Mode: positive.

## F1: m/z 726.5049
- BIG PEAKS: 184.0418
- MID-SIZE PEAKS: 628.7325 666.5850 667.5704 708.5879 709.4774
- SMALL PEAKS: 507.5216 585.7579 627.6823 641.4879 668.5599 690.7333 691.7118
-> Candidate ion formulas, none certain: C40H73NO8P+ (32% of fragment height). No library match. It comes off at 45.5 min.

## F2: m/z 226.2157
- BIG PEAKS: 100.1120 [C6H14N+] 226.2160 [precursor]
- MID-SIZE PEAKS: 123.1166 [C9H15+] 141.1271 [C9H17O+] 167.1539
- SMALL PEAKS: 98.0965 105.0335 109.1010 110.0964 111.0915 113.1071 122.0963 124.1123 126.0911 128.1068 136.1118 142.1225 143.1174 150.1273 155.1176 166.1587 [C11H20N+] 168.1744 169.1334 208.1687 209.1645
-> Best ion formula, uncertain: C14H28NO+. This scan alone may not settle the call. (p = 0.66). It comes off at 45.6 min.

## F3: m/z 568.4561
- BIG PEAKS: 368.3515 [C23H46NO2+] 568.4552 [precursor]
- MID-SIZE PEAKS: 123.1167 [C9H15+] 311.2940 [C20H39O2+]
- SMALL PEAKS: 104.1069 328.3205 [C20H42NO2+] 394.3673 [C25H48NO2+]
-> Ion C33H62NO6+, likely [M+H]+ of C33H61NO6; structure open. (p = 0.82). It comes off at 45.7 min.
Chance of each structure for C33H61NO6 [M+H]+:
  CCCCCCCCCCCCCCCCCC(=O)OCCN1C(C)(C)CC(OC(=O)CCC(=O)O)CC1(C)C (in silico), p=21%
  something else, p=79%

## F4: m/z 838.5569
- BIG PEAKS: 653.6211 [C45H81O2+] 779.7330 820.6514
- MID-SIZE PEAKS: 437.2289 509.2289 [C26H38O8P+] 751.6335 775.0266 778.8130 802.7415 804.7444 821.6172
- SMALL PEAKS: 184.1251 285.3430 506.0459 524.7751 572.5353 652.9608 654.2781 655.7197 663.5010 697.5200 709.6069 734.5039 753.6670 765.5200 777.8335 780.7654 829.4968
-> Best ion formula, uncertain: C46H81NO10P+. (p = 0.53). It comes off at 45.8 min.

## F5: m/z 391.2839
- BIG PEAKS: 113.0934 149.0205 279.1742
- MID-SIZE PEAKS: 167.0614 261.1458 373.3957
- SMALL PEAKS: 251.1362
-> Ion C24H39O4+, likely [M+H]+ of C24H38O4; structure open. Much of the strong signal is not assigned to this ion. It comes off at 45.8 min.

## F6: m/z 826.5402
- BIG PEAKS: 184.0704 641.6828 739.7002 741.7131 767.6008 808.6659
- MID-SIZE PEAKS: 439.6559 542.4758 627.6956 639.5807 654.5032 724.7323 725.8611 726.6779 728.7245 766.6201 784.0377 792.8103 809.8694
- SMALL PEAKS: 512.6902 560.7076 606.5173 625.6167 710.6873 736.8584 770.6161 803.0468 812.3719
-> Best ion formula, uncertain: C48H77NO8P+. Much of the strong signal is not assigned to this ion. It comes off at 46.0 min.

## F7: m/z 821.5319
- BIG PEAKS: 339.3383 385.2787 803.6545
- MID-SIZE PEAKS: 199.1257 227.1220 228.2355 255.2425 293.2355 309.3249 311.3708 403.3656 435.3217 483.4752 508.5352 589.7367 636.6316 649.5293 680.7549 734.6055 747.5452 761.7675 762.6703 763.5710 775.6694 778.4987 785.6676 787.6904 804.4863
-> Composition C46H78O10P+; not identified further. This scan alone may not settle the call. Much of the strong signal is not assigned to this ion. It comes off at 46.3 min.

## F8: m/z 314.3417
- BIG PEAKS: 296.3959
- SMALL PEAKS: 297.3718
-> Best ion formula, uncertain: C20H44NO+. This scan alone may not settle the call. It comes off at 46.4 min.

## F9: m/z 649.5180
- BIG PEAKS: 363.2678 [C26H35O+]
- MID-SIZE PEAKS: 269.1848 345.3376 [C21H45O3+] 471.3698 593.4344 631.5948
- SMALL PEAKS: 203.2209 361.3020 364.1006 573.4816 575.5174 589.5790 591.4148 632.6495
-> Best ion formula, uncertain: C43H69O4+. (p = 0.57). It comes off at 46.7 min.

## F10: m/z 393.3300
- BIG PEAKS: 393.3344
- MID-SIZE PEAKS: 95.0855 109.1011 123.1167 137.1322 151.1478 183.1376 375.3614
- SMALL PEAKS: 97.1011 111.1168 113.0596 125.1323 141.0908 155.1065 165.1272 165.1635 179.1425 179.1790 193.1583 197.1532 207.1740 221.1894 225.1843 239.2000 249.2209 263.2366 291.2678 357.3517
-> Neutral losses: HCl to 357.3517. Low-mass fragments fit 165.1635 C12H21+, 151.1478 C11H19+, 137.1322 C10H17+, 125.1323 C9H17+, 123.1167 C9H15+, 111.1168 C8H15+, 109.1011 C8H13+, 97.1011 C7H13+, 95.0855 C7H11+. No confident formula. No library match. It comes off at 46.7 min.

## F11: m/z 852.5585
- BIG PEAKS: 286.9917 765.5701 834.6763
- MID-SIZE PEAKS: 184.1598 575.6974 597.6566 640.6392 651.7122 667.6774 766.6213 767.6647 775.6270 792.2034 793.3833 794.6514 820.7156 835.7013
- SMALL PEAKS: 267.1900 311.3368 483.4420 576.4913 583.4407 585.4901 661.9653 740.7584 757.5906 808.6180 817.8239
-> Best ion formula, uncertain: C43H83NO13P+. Another ion of the same compound would help confirm this. It comes off at 47.0 min.

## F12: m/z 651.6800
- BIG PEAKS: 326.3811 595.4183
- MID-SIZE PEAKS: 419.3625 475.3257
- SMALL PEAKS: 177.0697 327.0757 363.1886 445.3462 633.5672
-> Best ion formula, uncertain: C42H87N2O2+. This scan alone may not settle the call. It comes off at 47.3 min.

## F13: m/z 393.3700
- BIG PEAKS: 95.0855 [C7H11+] 97.1012 [C7H13+] 109.1011 [C8H13+] 111.1168 [C8H15+] 123.1167 [C9H15+] 137.1322 [C10H17+] 151.1479 [C11H19+] 165.1272 [C11H17O+] 165.1635 [C12H21+] 179.1792 [C13H23+] 183.1376 [C11H19O2+] 375.3614 [C26H47O+] 393.3739 [precursor]
- MID-SIZE PEAKS: 113.0596 [C6H9O2+] 137.0959 [C9H13O+] 141.0908 [C8H13O2+] 155.1064 [C9H15O2+] 163.1478 [C12H19+] 179.1429 [C12H19O+] 189.1634 [C14H21+] 193.1581 [C13H21O+] 193.1948 [C14H25+] 197.1532 [C12H21O2+] 207.1739 [C14H23O+] 221.1895 [C15H25O+] 225.1847 [C14H25O2+] 249.2208 [C17H29O+] 357.3513 [C26H45+]
-> Best ion formula, uncertain: C26H49O2+. (p = 0.82). It comes off at 47.7 min.

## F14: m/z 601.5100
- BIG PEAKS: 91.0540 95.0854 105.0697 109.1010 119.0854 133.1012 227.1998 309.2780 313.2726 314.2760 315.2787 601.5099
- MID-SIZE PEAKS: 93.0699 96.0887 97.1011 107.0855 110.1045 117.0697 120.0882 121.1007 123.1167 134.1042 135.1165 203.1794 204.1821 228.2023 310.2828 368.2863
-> Low-mass fragments fit 135.1165 C10H15+, 133.1012 C10H13+, 123.1167 C9H15+, 121.1007 C9H13+, 119.0854 C9H11+, 117.0697 C9H9+, 109.1010 C8H13+, 107.0855 C8H11+, 105.0697 C8H9+, 97.1011 C7H13+, 95.0854 C7H11+, 93.0699 C7H9+, 91.0540 C7H7+. No confident formula. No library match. It comes off at 47.8 min.

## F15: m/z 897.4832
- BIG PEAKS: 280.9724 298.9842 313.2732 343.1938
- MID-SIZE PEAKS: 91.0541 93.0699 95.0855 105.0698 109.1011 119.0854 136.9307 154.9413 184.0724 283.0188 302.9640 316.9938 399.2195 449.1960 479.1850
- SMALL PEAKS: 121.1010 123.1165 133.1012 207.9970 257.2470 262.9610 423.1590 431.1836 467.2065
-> Low-mass fragments fit 119.0854 C9H11+, 109.1011 C8H13+, 105.0698 C8H9+, 95.0855 C7H11+, 93.0699 C7H9+, 91.0541 C7H7+. No confident formula. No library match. It comes off at 47.9 min.

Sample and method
Species: Homo sapiens
Instrument: LTQ Orbitrap Velos
Treatment: icMERS-CoV infection
Method: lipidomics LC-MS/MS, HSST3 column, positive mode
Time: 36 h
Material: primary lung fibroblasts
Dataset: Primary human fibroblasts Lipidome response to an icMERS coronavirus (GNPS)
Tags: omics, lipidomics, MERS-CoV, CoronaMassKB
